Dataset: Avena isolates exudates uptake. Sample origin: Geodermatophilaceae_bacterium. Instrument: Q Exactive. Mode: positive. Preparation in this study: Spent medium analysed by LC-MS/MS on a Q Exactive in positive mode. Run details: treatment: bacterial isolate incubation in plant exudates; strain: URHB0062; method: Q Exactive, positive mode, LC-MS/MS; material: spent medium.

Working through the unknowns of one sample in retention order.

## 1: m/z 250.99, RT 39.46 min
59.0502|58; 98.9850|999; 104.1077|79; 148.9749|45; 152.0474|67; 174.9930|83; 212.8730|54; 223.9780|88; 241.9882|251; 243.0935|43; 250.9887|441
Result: Reads as inorganic or metal-containing ion. Confidence 0.80.

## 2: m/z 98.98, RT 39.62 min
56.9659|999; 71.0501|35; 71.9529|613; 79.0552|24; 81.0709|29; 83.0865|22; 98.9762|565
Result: Reads as inorganic or metal-containing ion. Confidence 0.80.

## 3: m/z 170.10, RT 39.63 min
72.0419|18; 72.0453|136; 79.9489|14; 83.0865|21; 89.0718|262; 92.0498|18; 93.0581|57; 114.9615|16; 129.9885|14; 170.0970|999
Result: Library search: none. No formula scored well. Small ions: 83.0865 C6H11+.
